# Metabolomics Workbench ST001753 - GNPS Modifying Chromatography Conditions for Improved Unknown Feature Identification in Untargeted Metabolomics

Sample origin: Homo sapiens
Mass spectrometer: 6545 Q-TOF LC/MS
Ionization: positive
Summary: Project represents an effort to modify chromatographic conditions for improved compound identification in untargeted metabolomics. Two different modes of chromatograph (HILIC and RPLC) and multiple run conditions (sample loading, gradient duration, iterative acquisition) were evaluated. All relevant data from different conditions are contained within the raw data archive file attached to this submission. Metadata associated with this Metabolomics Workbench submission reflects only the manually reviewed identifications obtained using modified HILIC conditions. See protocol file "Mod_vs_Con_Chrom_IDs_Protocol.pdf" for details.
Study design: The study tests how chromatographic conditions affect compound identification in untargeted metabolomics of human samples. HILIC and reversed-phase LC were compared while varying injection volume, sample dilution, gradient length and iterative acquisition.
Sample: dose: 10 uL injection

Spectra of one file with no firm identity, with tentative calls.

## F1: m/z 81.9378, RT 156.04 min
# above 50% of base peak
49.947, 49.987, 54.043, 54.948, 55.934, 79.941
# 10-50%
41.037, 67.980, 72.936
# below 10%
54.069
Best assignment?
Likely inorganic or metal-containing ion. Confidence 0.80.

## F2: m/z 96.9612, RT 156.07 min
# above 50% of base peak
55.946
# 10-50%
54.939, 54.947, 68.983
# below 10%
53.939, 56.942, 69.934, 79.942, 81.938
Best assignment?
Likely inorganic or metal-containing ion. Confidence 0.80.

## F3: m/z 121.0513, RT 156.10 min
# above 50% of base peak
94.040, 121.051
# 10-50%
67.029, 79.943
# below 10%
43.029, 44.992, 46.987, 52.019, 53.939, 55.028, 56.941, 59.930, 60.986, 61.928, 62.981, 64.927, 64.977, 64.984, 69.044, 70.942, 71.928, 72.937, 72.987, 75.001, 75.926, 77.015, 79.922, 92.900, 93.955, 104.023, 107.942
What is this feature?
Tentatively Purine, c1ncc2nc[nH]c2n1 (C5H4N4, [M+H]+). The call may need more than this one scan. Confidence 0.55.
Chance of each structure for C5H4N4 [M+H]+: Purine, c1ncc2nc[nH]c2n1 (0.55) | 4-aminopyrimidine-5-carbonitrile, N#Cc1cncnc1N (0.03) | something else (0.42)
Fragment ions: 52.019 C3H2N+ (C2H3N3 lost) | 67.029 C3H3N2+ (C2H2N2 lost) | 94.040 C4H4N3+ (HCN lost) | 121.051 C5H5N4+ precursor

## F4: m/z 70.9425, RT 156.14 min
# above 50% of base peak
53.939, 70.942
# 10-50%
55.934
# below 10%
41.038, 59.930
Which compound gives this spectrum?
Likely inorganic or metal-containing ion. Confidence 0.80.

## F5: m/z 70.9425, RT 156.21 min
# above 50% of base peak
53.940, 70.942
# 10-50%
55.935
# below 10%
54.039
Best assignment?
Likely inorganic or metal-containing ion. This scan alone may not settle the call. Confidence 0.78.

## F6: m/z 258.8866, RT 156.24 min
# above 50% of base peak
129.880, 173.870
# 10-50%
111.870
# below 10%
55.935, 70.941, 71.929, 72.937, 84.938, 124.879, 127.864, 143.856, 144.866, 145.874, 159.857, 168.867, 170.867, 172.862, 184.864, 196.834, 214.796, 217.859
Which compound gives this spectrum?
Likely inorganic or metal-containing ion. Confidence 0.80.

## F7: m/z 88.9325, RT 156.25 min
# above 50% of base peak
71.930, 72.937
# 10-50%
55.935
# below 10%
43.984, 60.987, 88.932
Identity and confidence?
Likely inorganic or metal-containing ion. Confidence 0.80.

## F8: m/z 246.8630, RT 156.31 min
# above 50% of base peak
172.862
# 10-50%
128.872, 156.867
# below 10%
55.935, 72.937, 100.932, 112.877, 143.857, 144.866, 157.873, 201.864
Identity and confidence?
Likely inorganic or metal-containing ion. Confidence 0.80.
